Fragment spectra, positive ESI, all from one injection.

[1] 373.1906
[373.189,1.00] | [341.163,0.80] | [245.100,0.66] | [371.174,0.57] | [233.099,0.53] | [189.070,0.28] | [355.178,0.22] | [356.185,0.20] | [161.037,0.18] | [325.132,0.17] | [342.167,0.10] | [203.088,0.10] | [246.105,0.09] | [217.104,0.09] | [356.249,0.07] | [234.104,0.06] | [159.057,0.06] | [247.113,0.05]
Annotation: Mass differences fit H2O to 355.178, CH4O to 341.163. Retention time: 149 s.

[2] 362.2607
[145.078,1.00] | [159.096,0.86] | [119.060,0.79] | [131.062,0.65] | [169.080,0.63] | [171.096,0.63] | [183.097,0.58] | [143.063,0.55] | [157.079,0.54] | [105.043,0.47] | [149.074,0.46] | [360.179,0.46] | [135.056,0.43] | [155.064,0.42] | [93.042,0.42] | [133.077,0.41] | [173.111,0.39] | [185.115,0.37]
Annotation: Low-mass fragments fit 119.060 C7H7N2+. Retention time: 141 s.

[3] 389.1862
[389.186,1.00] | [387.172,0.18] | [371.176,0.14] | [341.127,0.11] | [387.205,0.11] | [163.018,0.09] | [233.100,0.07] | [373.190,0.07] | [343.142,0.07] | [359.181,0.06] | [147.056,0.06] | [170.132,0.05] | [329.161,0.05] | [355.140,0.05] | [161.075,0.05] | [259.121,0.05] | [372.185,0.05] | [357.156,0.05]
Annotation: Tentative composition C24H25N2O3+. A better scan would help confirm this. Retention time: 134 s.

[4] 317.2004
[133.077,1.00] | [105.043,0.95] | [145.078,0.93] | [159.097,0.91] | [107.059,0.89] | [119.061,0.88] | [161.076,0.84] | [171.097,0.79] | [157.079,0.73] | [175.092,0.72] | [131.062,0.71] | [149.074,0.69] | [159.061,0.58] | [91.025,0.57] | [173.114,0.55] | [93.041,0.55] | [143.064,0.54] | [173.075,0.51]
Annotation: Low-mass fragments fit 119.061 C7H7N2+. Retention time: 127 s.

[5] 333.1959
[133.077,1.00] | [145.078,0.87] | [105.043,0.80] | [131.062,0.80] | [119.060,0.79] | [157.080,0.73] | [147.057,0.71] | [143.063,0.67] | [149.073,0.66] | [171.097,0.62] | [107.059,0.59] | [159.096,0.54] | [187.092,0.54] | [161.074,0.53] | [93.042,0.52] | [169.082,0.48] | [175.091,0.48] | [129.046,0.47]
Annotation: Low-mass fragments fit 119.060 C7H7N2+. Retention time: 139 s.

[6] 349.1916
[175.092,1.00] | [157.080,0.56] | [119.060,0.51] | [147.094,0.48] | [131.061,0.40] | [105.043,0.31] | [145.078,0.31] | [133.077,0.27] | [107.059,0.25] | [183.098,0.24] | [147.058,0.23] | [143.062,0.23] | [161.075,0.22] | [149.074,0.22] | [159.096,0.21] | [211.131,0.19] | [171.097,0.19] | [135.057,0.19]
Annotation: Low-mass fragments fit 119.060 C7H7N2+. Retention time: 148 s.

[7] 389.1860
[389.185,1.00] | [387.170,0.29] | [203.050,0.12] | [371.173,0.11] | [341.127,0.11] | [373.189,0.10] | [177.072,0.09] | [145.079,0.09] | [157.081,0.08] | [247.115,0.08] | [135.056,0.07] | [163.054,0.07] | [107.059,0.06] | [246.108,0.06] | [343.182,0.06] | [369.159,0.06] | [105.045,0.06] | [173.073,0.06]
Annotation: Low-mass fragments fit 105.045 C6H5N2+. Tentative formulas, best first: C19H26ClN6O+ 0.09. Retention time: 147 s.

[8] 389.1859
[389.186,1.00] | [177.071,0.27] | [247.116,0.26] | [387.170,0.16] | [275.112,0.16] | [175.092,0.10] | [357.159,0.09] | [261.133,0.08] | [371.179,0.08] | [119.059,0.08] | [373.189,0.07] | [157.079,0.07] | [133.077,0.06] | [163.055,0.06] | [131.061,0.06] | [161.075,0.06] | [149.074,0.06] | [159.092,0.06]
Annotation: Tentative composition C24H25N2O3+. A better scan would help confirm this. Retention time: 142 s.

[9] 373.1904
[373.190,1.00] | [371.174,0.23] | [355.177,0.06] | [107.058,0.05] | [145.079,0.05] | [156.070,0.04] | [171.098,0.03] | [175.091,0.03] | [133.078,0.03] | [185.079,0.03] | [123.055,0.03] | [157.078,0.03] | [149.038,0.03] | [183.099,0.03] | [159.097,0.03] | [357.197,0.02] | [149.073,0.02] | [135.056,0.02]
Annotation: Not annotated. Retention time: 133 s.

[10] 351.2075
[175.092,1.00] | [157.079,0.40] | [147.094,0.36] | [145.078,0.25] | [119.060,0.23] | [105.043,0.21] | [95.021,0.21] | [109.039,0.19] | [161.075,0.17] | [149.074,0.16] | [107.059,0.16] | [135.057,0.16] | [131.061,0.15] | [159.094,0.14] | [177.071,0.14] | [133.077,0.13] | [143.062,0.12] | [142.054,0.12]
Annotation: Low-mass fragments fit 119.060 C7H7N2+. Retention time: 151 s.

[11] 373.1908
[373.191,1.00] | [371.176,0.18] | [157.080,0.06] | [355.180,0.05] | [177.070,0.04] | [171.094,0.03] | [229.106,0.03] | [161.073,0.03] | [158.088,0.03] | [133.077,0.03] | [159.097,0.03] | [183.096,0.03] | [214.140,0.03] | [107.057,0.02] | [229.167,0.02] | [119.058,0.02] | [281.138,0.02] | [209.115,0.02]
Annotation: Mass differences fit H2O to 355.180. Retention time: 134 s.

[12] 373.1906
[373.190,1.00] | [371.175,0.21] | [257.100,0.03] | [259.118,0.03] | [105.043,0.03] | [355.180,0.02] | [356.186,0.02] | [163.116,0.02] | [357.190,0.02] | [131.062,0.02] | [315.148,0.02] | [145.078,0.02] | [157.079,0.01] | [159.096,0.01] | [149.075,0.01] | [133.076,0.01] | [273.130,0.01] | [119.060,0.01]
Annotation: Mass differences fit H2O to 355.180. Low-mass fragments fit 119.060 C7H7N2+. Retention time: 139 s.

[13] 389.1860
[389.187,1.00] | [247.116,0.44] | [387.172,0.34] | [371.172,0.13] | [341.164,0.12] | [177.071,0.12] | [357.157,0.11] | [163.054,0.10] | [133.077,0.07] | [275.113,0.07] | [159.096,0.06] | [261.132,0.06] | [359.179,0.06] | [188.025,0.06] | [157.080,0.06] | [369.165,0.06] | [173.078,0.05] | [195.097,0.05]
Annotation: Tentative composition C24H25N2O3+. A better scan would help confirm this. Retention time: 144 s.

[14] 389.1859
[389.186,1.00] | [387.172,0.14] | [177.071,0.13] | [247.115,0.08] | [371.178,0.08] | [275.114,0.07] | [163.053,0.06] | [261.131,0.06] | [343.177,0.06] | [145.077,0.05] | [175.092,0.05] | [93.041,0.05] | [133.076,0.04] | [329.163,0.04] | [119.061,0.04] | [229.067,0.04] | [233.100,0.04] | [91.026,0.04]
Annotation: Tentative composition C24H25N2O3+. A better scan would help confirm this. Retention time: 140 s.

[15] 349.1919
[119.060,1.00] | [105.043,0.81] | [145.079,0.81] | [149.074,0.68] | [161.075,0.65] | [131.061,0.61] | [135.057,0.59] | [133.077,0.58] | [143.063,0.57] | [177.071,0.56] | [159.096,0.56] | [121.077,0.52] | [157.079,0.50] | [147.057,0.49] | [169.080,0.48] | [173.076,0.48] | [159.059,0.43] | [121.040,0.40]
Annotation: Low-mass fragments fit 119.060 C7H7N2+. Retention time: 144 s.

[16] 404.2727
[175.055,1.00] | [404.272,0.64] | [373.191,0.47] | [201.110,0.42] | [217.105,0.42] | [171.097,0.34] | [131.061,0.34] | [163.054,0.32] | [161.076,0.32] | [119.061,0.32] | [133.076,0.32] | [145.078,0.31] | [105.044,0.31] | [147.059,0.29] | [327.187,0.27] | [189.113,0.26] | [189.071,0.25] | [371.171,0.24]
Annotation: Low-mass fragments fit 119.061 C7H7N2+. Retention time: 143 s.

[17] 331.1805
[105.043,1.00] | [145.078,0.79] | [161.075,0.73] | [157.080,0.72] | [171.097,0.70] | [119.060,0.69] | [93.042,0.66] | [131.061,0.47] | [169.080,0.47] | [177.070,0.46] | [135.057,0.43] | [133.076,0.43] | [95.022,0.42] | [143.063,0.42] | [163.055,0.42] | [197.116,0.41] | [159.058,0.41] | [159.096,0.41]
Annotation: Low-mass fragments fit 119.060 C7H7N2+. Retention time: 147 s.

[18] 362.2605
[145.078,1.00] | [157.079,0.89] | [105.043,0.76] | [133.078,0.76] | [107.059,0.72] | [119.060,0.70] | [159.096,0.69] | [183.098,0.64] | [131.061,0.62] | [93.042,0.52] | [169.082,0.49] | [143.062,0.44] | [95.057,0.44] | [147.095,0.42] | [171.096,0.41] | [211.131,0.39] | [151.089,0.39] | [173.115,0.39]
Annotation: Low-mass fragments fit 119.060 C7H7N2+. Retention time: 137 s.

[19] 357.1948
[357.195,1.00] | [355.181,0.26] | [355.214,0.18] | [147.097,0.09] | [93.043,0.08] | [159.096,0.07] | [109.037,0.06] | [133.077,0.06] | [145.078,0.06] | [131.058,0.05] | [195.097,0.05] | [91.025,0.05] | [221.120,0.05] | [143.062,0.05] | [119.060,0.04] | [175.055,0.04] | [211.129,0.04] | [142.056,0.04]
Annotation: Not annotated. Retention time: 145 s.

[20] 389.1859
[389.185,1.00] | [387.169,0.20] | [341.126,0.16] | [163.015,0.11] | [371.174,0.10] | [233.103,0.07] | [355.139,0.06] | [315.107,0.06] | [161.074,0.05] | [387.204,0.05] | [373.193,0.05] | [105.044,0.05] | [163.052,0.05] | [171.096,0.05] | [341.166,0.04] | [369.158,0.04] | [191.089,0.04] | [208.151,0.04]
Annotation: Tentative composition C24H25N2O3+. A better scan would help confirm this. Retention time: 132 s.

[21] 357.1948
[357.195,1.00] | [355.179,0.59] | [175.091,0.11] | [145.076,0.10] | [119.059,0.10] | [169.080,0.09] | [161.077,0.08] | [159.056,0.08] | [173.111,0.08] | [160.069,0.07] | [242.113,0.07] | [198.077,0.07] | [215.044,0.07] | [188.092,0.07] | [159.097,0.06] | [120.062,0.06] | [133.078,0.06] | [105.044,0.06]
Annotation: No annotation. Retention time: 142 s.

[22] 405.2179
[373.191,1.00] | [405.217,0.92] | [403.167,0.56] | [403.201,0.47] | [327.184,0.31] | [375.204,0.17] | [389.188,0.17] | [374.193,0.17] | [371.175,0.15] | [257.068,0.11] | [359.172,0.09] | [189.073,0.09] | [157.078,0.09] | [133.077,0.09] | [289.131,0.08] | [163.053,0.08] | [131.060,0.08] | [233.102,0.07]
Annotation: Mass differences fit CH4O to 373.191. Retention time: 133 s.

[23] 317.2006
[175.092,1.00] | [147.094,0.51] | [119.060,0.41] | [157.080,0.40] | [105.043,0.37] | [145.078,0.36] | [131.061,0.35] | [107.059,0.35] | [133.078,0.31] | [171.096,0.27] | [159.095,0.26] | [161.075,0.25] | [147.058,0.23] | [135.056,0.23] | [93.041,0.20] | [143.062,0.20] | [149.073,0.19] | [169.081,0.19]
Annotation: Low-mass fragments fit 119.060 C7H7N2+. Retention time: 150 s.

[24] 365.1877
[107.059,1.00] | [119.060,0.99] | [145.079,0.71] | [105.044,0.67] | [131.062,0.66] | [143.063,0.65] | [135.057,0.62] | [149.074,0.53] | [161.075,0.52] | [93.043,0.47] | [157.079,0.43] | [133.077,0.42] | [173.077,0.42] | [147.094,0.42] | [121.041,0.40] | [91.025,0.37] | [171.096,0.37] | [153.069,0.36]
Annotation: Low-mass fragments fit 119.060 C7H7N2+, 105.044 C6H5N2+. Retention time: 133 s.

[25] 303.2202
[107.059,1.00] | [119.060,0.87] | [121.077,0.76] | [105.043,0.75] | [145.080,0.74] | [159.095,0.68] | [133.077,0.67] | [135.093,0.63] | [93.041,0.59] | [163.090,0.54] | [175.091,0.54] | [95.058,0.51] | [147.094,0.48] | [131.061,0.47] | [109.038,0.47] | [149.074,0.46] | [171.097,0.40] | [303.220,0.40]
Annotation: Not annotated. Retention time: 152 s.

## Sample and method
Species: Sarcophyton glaucum
Acquired on: maXis
Latitude and longitude as deposited: 7.08 N, 134.26 E
Extract: dichloromethane-methanol (1:1)
Strain: S. glaucum clade D
Material: soft coral crude extract
Method: C18 reverse phase, ESI positive, maXis
Setting: Turtle Cove
Project: Sarcophyton coral samples from Palau
MassIVE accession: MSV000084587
